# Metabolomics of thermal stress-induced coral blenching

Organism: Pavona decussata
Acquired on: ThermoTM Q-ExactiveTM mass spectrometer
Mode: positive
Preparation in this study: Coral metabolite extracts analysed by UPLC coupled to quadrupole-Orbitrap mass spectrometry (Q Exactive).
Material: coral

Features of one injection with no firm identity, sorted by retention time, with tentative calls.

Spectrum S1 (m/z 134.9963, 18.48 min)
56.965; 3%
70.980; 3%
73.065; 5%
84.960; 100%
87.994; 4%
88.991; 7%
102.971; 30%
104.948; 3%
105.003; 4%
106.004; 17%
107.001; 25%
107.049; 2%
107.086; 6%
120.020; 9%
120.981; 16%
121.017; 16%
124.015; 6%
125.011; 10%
Reads as metal adduct ion.

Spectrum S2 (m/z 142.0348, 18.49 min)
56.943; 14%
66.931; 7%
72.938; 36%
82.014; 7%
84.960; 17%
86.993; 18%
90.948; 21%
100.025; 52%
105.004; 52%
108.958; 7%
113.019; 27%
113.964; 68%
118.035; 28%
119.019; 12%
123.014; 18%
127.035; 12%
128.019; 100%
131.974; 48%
Precursor loses C2H2O to 100.025.

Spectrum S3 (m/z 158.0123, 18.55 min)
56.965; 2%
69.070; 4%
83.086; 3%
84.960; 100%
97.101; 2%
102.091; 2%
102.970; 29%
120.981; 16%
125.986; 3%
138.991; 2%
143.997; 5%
Reads as calcium adduct ion (CaC4H8NO3+).

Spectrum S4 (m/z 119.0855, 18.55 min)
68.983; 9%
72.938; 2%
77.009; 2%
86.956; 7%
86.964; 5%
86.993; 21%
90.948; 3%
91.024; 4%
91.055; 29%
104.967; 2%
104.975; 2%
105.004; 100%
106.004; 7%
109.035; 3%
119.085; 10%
Composition C9H11+; not identified further. May be an in-source fragment. Much of the strong signal is not assigned to this ion.

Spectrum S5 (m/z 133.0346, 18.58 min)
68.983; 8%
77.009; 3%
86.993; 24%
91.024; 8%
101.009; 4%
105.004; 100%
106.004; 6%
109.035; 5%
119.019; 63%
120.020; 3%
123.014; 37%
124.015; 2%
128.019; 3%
Reads as magnesium adduct ion (MgC3H9O4+).

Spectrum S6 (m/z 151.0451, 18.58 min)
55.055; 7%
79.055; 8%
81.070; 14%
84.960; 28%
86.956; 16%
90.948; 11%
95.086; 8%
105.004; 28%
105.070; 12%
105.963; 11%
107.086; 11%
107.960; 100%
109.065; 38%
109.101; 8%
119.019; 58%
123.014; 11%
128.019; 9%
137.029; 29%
Precursor loses C2H4 to 123.014, CH4O to 119.019, C2H6O to 105.004. Small ions: 105.070 C8H9+, 79.055 C6H7+.

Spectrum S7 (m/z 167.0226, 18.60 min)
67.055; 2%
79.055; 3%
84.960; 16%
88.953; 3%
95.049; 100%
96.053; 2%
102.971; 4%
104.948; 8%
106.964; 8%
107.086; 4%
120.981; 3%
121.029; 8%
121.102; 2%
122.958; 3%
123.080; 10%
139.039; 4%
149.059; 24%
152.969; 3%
Not annotated.

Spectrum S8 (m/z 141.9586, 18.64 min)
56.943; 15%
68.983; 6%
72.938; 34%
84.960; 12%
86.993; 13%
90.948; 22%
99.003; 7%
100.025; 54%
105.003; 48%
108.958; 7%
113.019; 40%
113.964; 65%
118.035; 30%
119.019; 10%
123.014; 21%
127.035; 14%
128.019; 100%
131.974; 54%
Reads as iron adduct ion (FeC3H4NO2+).

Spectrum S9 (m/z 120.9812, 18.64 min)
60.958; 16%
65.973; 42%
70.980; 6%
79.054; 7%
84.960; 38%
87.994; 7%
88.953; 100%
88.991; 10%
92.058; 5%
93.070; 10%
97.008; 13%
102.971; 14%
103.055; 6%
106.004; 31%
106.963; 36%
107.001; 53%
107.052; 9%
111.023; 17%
Precursor loses H2O to 102.971, 2 H2O to 84.960.

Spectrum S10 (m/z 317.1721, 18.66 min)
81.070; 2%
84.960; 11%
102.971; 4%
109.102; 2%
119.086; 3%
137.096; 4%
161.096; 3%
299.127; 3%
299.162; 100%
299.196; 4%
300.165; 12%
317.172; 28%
Ion C17H26NaO4+, likely [M+Na]+ of C17H26O4; structure open.
Fragment ions: 317.172: C17H26NaO4+ (precursor) | 299.162: C17H24NaO3+ (H2O lost) | 137.096: C9H13O+ (C8H13NaO3 lost)
Ranked candidates for C17H26O4 [M+Na]+: 2-decyl-4,6-dihydroxybenzoic acid, CCCCCCCCCCc1cc(O)cc(O)c1C(=O)O 6% | 2-hydroxy-6-(10-hydroxydecyl)benzoic acid, O=C(O)c1c(O)cccc1CCCCCCCCCCO 4% | other 90%

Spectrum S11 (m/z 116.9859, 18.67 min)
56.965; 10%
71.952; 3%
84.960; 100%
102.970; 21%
Reads as inorganic or metal-containing ion.

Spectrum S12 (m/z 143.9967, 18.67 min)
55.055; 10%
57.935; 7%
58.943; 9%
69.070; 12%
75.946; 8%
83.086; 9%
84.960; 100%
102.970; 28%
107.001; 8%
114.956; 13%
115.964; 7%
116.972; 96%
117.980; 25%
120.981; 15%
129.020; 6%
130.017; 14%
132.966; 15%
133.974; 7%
Reads as inorganic or metal-containing ion.

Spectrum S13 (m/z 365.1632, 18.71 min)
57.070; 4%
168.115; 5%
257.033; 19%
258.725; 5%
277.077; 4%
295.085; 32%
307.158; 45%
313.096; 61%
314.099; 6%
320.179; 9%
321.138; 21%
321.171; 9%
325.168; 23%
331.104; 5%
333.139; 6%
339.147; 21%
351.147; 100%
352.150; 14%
Reads as metal adduct ion.

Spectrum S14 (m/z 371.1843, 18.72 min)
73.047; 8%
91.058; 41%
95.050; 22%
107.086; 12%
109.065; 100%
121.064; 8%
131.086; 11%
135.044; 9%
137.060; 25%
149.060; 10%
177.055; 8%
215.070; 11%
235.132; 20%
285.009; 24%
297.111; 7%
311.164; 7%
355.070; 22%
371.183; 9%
Ion C22H27O5+, likely [M+H]+ of C22H26O5; structure open.
Fragment ions: 371.183: C22H27O5+ (precursor) | 311.164: C20H23O3+ (C2H4O2 lost) | 235.132: C14H19O3+ (C8H8O2 lost) | 215.070: C13H11O3+ (C9H16O2 lost) | 177.055: C10H9O3+ (C12H18O2 lost) | 149.060: C9H9O2+ | 137.060: C8H9O2+ | 135.044: C8H7O2+ | 131.086: C10H11+ | 121.064: C8H9O+ | 109.065: C7H9O+ | 107.086: C8H11+ | 95.050: C6H7O+

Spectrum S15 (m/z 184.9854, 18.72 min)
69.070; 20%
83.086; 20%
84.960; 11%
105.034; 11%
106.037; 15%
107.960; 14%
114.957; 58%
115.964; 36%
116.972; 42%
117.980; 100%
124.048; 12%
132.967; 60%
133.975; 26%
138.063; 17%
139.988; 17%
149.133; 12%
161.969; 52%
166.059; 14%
Reads as inorganic or metal-containing ion.

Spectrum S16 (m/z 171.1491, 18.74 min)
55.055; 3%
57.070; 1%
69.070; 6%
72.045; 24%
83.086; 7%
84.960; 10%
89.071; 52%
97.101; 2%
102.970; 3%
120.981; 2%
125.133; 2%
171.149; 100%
[M+H]+ of C9H18N2O; best candidate, uncertain: 3-Cyclohexyl-1,1-dimethylurea, CN(C)C(=O)NC1CCCCC1.
Fragment ions: 171.149: C9H19N2O+ (precursor) | 97.101: C7H13+ (C2H6N2O lost) | 89.071: C3H9N2O+ (C6H10 lost) | 83.086: C6H11+ (C3H8N2O lost) | 72.045: C3H6NO+ (C6H13N lost) | 69.070: C5H9+ (C4H10N2O lost) | 55.055: C4H7+ (C5H12N2O lost)
Ranked candidates for C9H18N2O [M+H]+: 3-Cyclohexyl-1,1-dimethylurea, CN(C)C(=O)NC1CCCCC1 62% | other 38%

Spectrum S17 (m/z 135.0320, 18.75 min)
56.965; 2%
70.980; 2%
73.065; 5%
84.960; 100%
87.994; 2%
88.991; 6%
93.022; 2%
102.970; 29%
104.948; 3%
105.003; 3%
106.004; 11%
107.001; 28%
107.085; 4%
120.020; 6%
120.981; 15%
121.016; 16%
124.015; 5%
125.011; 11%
Reads as magnesium adduct ion (MgC3H11O2S+).

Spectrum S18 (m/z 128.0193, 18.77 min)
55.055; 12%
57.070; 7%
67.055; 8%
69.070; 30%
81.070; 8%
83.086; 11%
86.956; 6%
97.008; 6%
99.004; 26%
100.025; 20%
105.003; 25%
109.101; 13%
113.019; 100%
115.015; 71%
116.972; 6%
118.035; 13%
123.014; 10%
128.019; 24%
Precursor loses CO to 100.025.

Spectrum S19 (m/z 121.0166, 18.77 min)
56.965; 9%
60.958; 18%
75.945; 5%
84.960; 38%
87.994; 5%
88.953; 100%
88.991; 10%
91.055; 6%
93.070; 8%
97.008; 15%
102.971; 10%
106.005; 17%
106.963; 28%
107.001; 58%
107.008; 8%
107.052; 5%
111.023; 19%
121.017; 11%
Precursor loses CH4O to 88.991.

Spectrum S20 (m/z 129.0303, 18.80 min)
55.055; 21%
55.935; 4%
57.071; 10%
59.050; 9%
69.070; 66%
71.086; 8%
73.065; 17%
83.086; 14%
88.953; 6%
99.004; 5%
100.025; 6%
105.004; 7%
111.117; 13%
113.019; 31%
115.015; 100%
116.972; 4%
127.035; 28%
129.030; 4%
Unknown.

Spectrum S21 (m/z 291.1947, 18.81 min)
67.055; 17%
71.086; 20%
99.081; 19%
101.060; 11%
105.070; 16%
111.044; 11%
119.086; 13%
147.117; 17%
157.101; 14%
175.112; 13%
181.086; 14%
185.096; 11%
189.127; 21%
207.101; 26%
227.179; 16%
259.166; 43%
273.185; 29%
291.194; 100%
Tentative composition C18H27O3+.
Fragment ions: 291.194: C18H27O3+ (precursor) | 273.185: C18H25O2+ (H2O lost) | 227.179: C17H23+ (CH2O2 + H2O lost) | 207.101: C12H15O3+ (C6H12 lost) | 189.127: C13H17O+ (C5H10O2 lost) | 181.086: C10H13O3+ (C8H14 lost) | 175.112: C12H15O+ (C6H12O2 lost) | 157.101: C12H13+ (C6H14O3 lost) | 147.117: C11H15+ (C7H12O3 lost) | 119.086: C9H11+ (C9H16O3 lost) | 111.044: C6H7O2+ (C12H20O lost) | 105.070: C8H9+ (C10H18O3 lost) | 101.060: C5H9O2+ (C13H18O lost) | 99.081: C6H11O+ (C12H16O2 lost) | 71.086: C5H11+ | 67.055: C5H7+

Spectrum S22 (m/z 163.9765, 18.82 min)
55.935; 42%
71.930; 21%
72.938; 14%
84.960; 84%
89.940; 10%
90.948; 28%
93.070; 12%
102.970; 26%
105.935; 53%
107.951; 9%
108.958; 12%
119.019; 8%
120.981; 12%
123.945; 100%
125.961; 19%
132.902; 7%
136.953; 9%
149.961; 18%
Reads as inorganic or metal-containing ion.

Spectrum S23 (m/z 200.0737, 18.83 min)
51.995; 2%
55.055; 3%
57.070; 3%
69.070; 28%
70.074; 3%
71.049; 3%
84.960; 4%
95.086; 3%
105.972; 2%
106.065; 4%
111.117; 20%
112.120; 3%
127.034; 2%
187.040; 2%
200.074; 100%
Small ions: 106.065 C7H8N+, 95.086 C7H11+, 71.049 C4H7O+, 69.070 C5H9+, 57.070 C4H9+, 55.055 C4H7+.

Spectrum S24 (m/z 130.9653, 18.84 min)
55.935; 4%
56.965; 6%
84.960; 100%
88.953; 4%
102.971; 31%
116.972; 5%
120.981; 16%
Reads as inorganic or metal-containing ion.

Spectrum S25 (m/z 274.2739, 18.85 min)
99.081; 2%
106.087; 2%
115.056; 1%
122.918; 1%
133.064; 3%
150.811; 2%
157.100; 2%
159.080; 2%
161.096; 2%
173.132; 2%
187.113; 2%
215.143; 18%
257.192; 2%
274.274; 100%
Tentative composition C16H36NO2+.
